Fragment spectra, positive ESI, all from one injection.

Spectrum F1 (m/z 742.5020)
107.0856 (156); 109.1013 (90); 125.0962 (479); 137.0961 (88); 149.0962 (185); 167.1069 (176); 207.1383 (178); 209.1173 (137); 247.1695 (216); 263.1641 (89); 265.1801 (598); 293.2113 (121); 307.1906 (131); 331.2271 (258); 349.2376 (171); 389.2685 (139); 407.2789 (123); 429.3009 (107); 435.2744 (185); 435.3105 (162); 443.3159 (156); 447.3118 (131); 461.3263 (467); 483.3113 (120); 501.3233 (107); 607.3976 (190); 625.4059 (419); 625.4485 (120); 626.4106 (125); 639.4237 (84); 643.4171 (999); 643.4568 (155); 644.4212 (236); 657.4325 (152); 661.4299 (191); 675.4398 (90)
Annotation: Tentative composition C38H74NNaO9P+. Another ion of the same compound would help confirm this. Confidence 0.60. RT 515 s.
Fragment ions: 107.0856 C8H11+; 109.1013 C8H13+; 125.0962 C8H13O+; 137.0961 C9H13O+; 149.0962 C10H13O+; 167.1069 C10H15O2+; 207.1383 C13H19O2+; 209.1173 C12H17O3+; 247.1695 C16H23O2+; 263.1641 C16H23O3+; 265.1801 C16H25O3+; 293.2113 C18H29O3+; 307.1906 C18H27O4+; 331.2271 C21H31O3+; 349.2376 C21H33O4+; 389.2685 C24H37O4+; 407.2789 C24H39O5+; 435.3105 C26H43O5+; 607.3976 C31H60O9P+; 625.4485 C35H64NO6P+•

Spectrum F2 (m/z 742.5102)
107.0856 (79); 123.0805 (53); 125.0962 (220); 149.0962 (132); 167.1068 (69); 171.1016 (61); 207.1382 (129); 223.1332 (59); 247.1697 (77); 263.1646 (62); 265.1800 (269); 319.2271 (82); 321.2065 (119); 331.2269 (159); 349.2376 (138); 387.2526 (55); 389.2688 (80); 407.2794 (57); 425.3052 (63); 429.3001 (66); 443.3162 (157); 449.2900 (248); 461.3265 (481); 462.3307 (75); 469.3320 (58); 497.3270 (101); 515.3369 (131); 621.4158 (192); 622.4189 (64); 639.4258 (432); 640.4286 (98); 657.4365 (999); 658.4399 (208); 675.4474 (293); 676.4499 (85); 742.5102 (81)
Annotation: [M+NH4]+ of C40H68O11; best candidate, uncertain: Nigericin, COC1CC(CC2CCC(C)C(C(C)C(=O)O)O2)OC2(OC(C)(C3CCC(C)(C4OC(C5OC(O)(CO)C(C)CC5C)CC4C)O3)CC2C)C1C. Confidence 0.54. RT 562 s.
Fragment ions: 107.0856 C8H11+; 123.0805 C8H11O+; 125.0962 C8H13O+; 149.0962 C10H13O+; 167.1068 C10H15O2+; 171.1016 C9H15O3+; 207.1382 C13H19O2+; 223.1332 C13H19O3+; 247.1697 C16H23O2+; 263.1646 C16H23O3+; 265.1800 C16H25O3+; 319.2271 C20H31O3+; 321.2065 C19H29O4+; 331.2269 C21H31O3+; 349.2376 C21H33O4+; 387.2526 C24H35O4+; 389.2688 C24H37O4+; 407.2794 C24H39O5+; 449.2900 C26H41O6+; 461.3265 C28H45O5+; 639.4258 C39H59O7+; 657.4365 C39H61O8+ (CH11NO3 lost); 675.4474 C39H63O9+ (CH9NO2 lost); 742.5102 C40H72NO11+ (precursor)
Possible structures for C40H68O11 [M+NH4]+ (probability): Nigericin, COC1CC(CC2CCC(C)C(C(C)C(=O)O)O2)OC2(OC(C)(C3CCC(C)(C4OC(C5OC(O)(CO)C(C)CC5C)CC4C)O3)CC2C)C1C, p=54%; Abierixin, COC1CC(CC(O)CCC(C)C=C(C)C(=O)O)OC2(OC(C)(C3CCC(C)(C4OC(C5OC(O)(CO)C(C)CC5C)CC4C)O3)CC2C)C1C, p=14%; other, p=32%

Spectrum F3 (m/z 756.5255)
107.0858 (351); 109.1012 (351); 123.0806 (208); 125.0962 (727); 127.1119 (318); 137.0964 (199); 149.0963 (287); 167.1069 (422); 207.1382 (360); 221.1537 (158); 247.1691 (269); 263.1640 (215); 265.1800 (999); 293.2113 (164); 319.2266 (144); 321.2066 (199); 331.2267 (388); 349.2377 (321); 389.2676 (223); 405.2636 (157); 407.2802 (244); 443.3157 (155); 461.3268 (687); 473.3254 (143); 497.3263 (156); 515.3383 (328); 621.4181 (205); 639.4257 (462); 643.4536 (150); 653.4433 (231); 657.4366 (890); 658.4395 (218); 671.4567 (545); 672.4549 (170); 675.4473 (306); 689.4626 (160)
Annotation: Tentatively COCC1(O)OC(C2CC(C)C(C3(C)CCC(C4(C)CC(C)C5(OC(CC6CCC(C)C(C(C)C(=O)O)O6)CC(OC)C5C)O4)O3)O2)C(C)CC1C or a related isomer (C41H70O11, [M+NH4]+). Confidence 0.52. RT 508 s.
Fragment ions: 107.0858 C8H11+; 109.1012 C8H13+; 123.0806 C8H11O+; 125.0962 C8H13O+; 127.1119 C8H15O+; 137.0964 C9H13O+; 149.0963 C10H13O+; 167.1069 C10H15O2+; 207.1382 C13H19O2+; 221.1537 C14H21O2+; 247.1691 C16H23O2+; 263.1640 C16H23O3+; 265.1800 C16H25O3+; 293.2113 C18H29O3+; 319.2266 C20H31O3+; 321.2066 C19H29O4+; 331.2267 C21H31O3+; 349.2377 C21H33O4+; 405.2636 C24H37O5+; 407.2802 C24H39O5+; 461.3268 C28H45O5+; 639.4257 C39H59O7+; 653.4433 C40H61O7+; 657.4366 C39H61O8+ (C2H13NO3 lost); 675.4473 C39H63O9+ (C2H11NO2 lost); 689.4626 C40H65O9+ (CH9NO2 lost)

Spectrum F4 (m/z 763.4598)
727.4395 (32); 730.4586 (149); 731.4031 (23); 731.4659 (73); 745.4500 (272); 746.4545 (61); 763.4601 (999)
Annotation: Tentative composition C40H68NaO12+. Another ion of the same compound would help confirm this. Confidence 0.67. RT 516 s.
Fragment ions: 745.4500 C40H66NaO11+ (H2O lost); 763.4601 C40H68NaO12+ (precursor)

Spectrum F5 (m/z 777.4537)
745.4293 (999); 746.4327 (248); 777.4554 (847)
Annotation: Likely formula C41H70O11 ([M+K]+, ion C41H70KO11+). Another ion of the same compound would help confirm this. Confidence 0.88. RT 526 s.
Fragment ions: 745.4293 C40H66KO10+ (CH4O lost); 777.4554 C41H70KO11+ (precursor)

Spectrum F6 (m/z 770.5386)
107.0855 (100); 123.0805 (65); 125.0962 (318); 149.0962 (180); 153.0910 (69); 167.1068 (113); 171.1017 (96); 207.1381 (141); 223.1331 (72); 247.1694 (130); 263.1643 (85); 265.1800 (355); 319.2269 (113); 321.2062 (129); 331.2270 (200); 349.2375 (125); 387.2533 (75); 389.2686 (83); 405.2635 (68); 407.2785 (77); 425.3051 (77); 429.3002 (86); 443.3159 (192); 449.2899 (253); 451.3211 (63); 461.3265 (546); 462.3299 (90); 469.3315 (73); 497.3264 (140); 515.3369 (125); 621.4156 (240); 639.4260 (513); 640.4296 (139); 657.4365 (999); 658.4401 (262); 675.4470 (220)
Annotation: Likely formula C42H72O11 ([M+NH4]+, ion C42H76NO11+). Confidence 0.77. RT 538 s.
Fragment ions: 107.0855 C8H11+; 123.0805 C8H11O+; 125.0962 C8H13O+; 149.0962 C10H13O+; 153.0910 C9H13O2+; 167.1068 C10H15O2+; 171.1017 C9H15O3+; 207.1381 C13H19O2+; 223.1331 C13H19O3+; 247.1694 C16H23O2+; 263.1643 C16H23O3+; 265.1800 C16H25O3+; 319.2269 C20H31O3+; 321.2062 C19H29O4+; 331.2270 C21H31O3+; 349.2375 C21H33O4+; 387.2533 C24H35O4+; 389.2686 C24H37O4+; 405.2635 C24H37O5+; 407.2785 C24H39O5+; 449.2899 C26H41O6+; 461.3265 C28H45O5+; 639.4260 C39H59O7+; 657.4365 C39H61O8+; 675.4470 C39H63O9+ (C3H13NO2 lost)

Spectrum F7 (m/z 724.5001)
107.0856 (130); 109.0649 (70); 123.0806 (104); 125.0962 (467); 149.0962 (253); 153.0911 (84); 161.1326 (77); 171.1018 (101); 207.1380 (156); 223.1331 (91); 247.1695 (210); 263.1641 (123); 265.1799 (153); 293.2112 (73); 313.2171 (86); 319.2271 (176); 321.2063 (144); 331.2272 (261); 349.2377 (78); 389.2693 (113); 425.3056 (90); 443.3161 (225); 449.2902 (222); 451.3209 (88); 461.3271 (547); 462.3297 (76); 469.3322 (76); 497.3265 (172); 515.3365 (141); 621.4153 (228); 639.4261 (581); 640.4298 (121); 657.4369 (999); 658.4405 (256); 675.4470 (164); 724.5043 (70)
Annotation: Tentatively COC1CC(CC2CCC(C)C(C(C)C(=O)O)O2)OC2(OC(C)(C3CCC(C)(C4OC(C5OC(C=O)C(C)CC5C)CC4C)O3)CC2C)C1C or a related isomer (C40H66O10, [M+NH4]+). Confidence 0.51. RT 525 s.
Fragment ions: 107.0856 C8H11+; 109.0649 C7H9O+; 123.0806 C8H11O+; 125.0962 C8H13O+; 149.0962 C10H13O+; 153.0911 C9H13O2+; 161.1326 C12H17+; 171.1018 C9H15O3+; 207.1380 C13H19O2+; 223.1331 C13H19O3+; 247.1695 C16H23O2+; 263.1641 C16H23O3+; 265.1799 C16H25O3+; 293.2112 C18H29O3+; 313.2171 C21H29O2+; 319.2271 C20H31O3+; 321.2063 C19H29O4+; 331.2272 C21H31O3+; 349.2377 C21H33O4+; 389.2693 C24H37O4+; 443.3161 C28H43O4+; 449.2902 C26H41O6+; 461.3271 C28H45O5+; 621.4153 C39H57O6+; 639.4261 C39H59O7+ (CH11NO3 lost); 657.4369 C39H61O8+ (CH9NO2 lost); 675.4470 C39H63O9+ (CH7NO lost); 724.5043 C40H70NO10+ (precursor)
Possible structures for C40H66O10 [M+NH4]+ (probability): COC1CC(CC2CCC(C)C(C(C)C(=O)O)O2)OC2(OC(C)(C3CCC(C)(C4OC(C5OC(C=O)C(C)CC5C)CC4C)O3)CC2C)C1C, p=26%; other, p=74%

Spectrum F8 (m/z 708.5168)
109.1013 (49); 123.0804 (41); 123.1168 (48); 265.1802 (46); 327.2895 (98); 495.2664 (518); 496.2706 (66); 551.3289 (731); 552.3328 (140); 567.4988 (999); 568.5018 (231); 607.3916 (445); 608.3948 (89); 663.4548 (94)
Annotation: Composition C37H75NO9P+; not identified further. This scan alone may not settle the call. RT 506 s.

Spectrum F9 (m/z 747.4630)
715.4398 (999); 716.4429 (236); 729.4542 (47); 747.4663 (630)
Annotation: Tentatively Nigericin, COC1CC(CC2CCC(C)C(C(C)C(=O)O)O2)OC2(OC(C)(C3CCC(C)(C4OC(C5OC(O)(CO)C(C)CC5C)CC4C)O3)CC2C)C1C or a related isomer (C40H68O11, [M+Na]+). This scan alone may not settle the call. Confidence 0.54. RT 514 s.
Fragment ions: 715.4398 C39H64NaO10+ (CH4O lost); 729.4542 C40H66NaO10+ (H2O lost); 747.4663 C40H68NaO11+ (precursor)
Possible structures for C40H68O11 [M+Na]+ (probability): Nigericin, COC1CC(CC2CCC(C)C(C(C)C(=O)O)O2)OC2(OC(C)(C3CCC(C)(C4OC(C5OC(O)(CO)C(C)CC5C)CC4C)O3)CC2C)C1C, p=26%; COC1CC(CC(O)CCC(C)=CC(C)C(=O)O)OC2(OC(C)(C3CCC(C)(C4OC(C5OC(O)(CO)C(C)CC5C)CC4C)O3)CC2C)C1C, p=8%; COC1(CO)OC(C2CC(C)C(C3(C)CCC(C4(C)CC(C)C5(OC(CC6CCC(C)C(C(C)C(=O)O)O6)CC(O)C5C)O4)O3)O2)C(C)CC1C (in silico), p=3%; other, p=63%

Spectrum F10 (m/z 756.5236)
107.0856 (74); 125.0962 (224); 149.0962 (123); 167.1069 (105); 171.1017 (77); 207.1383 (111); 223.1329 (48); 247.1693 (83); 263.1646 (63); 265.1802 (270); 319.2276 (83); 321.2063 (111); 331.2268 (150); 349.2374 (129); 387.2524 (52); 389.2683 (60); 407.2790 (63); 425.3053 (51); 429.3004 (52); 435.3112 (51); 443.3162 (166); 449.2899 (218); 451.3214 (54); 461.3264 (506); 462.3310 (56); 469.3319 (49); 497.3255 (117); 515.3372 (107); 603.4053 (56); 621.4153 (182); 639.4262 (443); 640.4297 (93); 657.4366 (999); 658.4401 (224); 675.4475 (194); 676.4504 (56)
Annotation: Tentatively COCC1(O)OC(C2CC(C)C(C3(C)CCC(C4(C)CC(C)C5(OC(CC6CCC(C)C(C(C)C(=O)O)O6)CC(OC)C5C)O4)O3)O2)C(C)CC1C or a related isomer (C41H70O11, [M+NH4]+). Confidence 0.51. RT 534 s.
Fragment ions: 107.0856 C8H11+; 125.0962 C8H13O+; 149.0962 C10H13O+; 167.1069 C10H15O2+; 171.1017 C9H15O3+; 207.1383 C13H19O2+; 223.1329 C13H19O3+; 247.1693 C16H23O2+; 263.1646 C16H23O3+; 265.1802 C16H25O3+; 319.2276 C20H31O3+; 321.2063 C19H29O4+; 331.2268 C21H31O3+; 349.2374 C21H33O4+; 387.2524 C24H35O4+; 389.2683 C24H37O4+; 407.2790 C24H39O5+; 435.3112 C26H43O5+; 449.2899 C26H41O6+; 461.3264 C28H45O5+; 639.4262 C39H59O7+; 657.4366 C39H61O8+ (C2H13NO3 lost); 675.4475 C39H63O9+ (C2H11NO2 lost)

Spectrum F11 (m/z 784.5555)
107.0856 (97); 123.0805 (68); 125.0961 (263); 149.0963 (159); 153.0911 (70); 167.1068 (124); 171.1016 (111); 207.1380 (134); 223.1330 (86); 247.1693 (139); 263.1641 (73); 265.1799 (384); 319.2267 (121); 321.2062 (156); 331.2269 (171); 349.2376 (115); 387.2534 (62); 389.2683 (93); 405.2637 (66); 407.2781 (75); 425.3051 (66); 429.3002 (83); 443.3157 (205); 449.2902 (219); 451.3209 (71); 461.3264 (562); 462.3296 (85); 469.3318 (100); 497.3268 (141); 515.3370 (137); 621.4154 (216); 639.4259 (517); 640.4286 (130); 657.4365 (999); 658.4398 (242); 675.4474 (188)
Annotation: Composition C43H78NO11+; not identified further. This scan alone may not settle the call. RT 528 s.

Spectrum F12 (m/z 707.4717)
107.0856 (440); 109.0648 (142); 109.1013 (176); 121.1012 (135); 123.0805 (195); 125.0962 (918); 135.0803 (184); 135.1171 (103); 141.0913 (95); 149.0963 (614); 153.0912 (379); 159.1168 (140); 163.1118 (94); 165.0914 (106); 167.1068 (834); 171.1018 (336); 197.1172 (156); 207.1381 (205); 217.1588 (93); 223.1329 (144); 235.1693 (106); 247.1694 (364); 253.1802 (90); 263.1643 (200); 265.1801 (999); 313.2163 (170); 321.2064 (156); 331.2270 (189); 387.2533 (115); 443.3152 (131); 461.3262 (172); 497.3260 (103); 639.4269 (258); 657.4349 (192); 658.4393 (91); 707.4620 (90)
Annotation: Composition C40H67O10+; not identified further. Confidence 1.00. RT 528 s.
Fragment ions: 107.0856 C8H11+; 109.0648 C7H9O+; 109.1013 C8H13+; 121.1012 C9H13+; 123.0805 C8H11O+; 125.0962 C8H13O+; 135.0803 C9H11O+; 135.1171 C10H15+; 141.0913 C8H13O2+; 149.0963 C10H13O+; 153.0912 C9H13O2+; 159.1168 C12H15+; 163.1118 C11H15O+; 165.0914 C10H13O2+; 167.1068 C10H15O2+; 171.1018 C9H15O3+; 197.1172 C11H17O3+; 207.1381 C13H19O2+; 217.1588 C15H21O+; 223.1329 C13H19O3+; 235.1693 C15H23O2+; 247.1694 C16H23O2+; 253.1802 C15H25O3+; 263.1643 C16H23O3+; 265.1801 C16H25O3+; 313.2163 C21H29O2+; 321.2064 C19H29O4+; 331.2270 C21H31O3+; 387.2533 C24H35O4+; 443.3152 C28H43O4+; 461.3262 C28H45O5+; 639.4269 C39H59O7+ (CH8O3 lost); 657.4349 C39H61O8+ (CH6O2 lost)
Possible structures (probability): Nigericin, COC1CC(CC2CCC(C)C(C(C)C(=O)O)O2)OC2(OC(C)(C3CCC(C)(C4OC(C5OC(O)(CO)C(C)CC5C)CC4C)O3)CC2C)C1C as [M+H-H2O]+, p=20%; COC1CC(CC2CCC(C)C(C(C)C(=O)O)O2)OC2(OC(C)(C3CCC(C)(C4OC(C5OC(C=O)C(C)CC5C)CC4C)O3)CC2C)C1C as [M+H]+, p=12%; Abierixin, COC1CC(CC(O)CCC(C)C=C(C)C(=O)O)OC2(OC(C)(C3CCC(C)(C4OC(C5OC(O)(CO)C(C)CC5C)CC4C)O3)CC2C)C1C as [M+H-H2O]+, p=6%; other, p=62%

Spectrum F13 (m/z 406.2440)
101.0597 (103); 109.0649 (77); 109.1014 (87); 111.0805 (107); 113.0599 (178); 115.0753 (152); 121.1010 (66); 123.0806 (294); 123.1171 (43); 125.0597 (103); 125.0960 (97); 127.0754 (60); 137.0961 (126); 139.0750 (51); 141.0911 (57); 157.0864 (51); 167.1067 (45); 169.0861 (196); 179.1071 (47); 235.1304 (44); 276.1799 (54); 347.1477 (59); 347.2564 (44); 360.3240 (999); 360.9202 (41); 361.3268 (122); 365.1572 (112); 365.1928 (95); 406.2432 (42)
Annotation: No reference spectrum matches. No confident formula. Fragments with one fitting formula: 169.0861 C9H13O3+, 157.0864 C8H13O3+, 141.0911 C8H13O2+, 137.0961 C9H13O+, 127.0754 C7H11O2+, 125.0960 C8H13O+, 125.0597 C7H9O2+, 123.0806 C8H11O+, 121.1010 C9H13+, 115.0753 C6H11O2+, 113.0599 C6H9O2+, 111.0805 C7H11O+, 109.1014 C8H13+, 109.0649 C7H9O+, 101.0597 C5H9O2+. RT 508 s.

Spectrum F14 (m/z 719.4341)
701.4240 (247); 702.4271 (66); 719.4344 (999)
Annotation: Tentative composition C38H64NaO11+. Confidence 0.66. RT 520 s.
Fragment ions: 701.4240 C38H62NaO10+ (H2O lost); 719.4344 C38H64NaO11+ (precursor)

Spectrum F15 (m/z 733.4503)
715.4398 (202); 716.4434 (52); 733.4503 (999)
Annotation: Tentative composition C39H66NaO11+. Confidence 0.65. RT 534 s.
Fragment ions: 715.4398 C39H64NaO10+ (H2O lost); 733.4503 C39H66NaO11+ (precursor)

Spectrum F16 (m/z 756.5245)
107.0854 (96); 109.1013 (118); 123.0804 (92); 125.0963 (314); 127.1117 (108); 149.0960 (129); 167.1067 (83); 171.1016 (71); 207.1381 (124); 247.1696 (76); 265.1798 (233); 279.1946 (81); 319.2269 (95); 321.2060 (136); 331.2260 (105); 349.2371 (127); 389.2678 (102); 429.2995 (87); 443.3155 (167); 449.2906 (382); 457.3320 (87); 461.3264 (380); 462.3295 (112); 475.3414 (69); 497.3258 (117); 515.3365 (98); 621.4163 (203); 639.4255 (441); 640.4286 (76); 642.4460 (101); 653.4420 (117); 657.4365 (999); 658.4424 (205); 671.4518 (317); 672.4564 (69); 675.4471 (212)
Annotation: Tentatively COCC1(O)OC(C2CC(C)C(C3(C)CCC(C4(C)CC(C)C5(OC(CC6CCC(C)C(C(C)C(=O)O)O6)CC(OC)C5C)O4)O3)O2)C(C)CC1C or a related isomer (C41H70O11, [M+NH4]+). Confidence 0.51. RT 558 s.
Fragment ions: 107.0854 C8H11+; 109.1013 C8H13+; 123.0804 C8H11O+; 125.0963 C8H13O+; 127.1117 C8H15O+; 149.0960 C10H13O+; 167.1067 C10H15O2+; 171.1016 C9H15O3+; 207.1381 C13H19O2+; 247.1696 C16H23O2+; 265.1798 C16H25O3+; 319.2269 C20H31O3+; 321.2060 C19H29O4+; 331.2260 C21H31O3+; 349.2371 C21H33O4+; 389.2678 C24H37O4+; 449.2906 C26H41O6+; 461.3264 C28H45O5+; 475.3414 C29H47O5+; 639.4255 C39H59O7+; 653.4420 C40H61O7+; 657.4365 C39H61O8+ (C2H13NO3 lost); 671.4518 C40H63O8+ (CH11NO3 lost); 675.4471 C39H63O9+ (C2H11NO2 lost)

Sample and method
Source: Streptomyces sp.
Instrument: Q Exactive
Study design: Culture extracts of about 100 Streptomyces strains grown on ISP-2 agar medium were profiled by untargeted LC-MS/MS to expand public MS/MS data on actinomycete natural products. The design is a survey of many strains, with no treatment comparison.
Extract: methanol
Material: culture extract
Medium: ISP-2 agar
Time: 14 days
Method: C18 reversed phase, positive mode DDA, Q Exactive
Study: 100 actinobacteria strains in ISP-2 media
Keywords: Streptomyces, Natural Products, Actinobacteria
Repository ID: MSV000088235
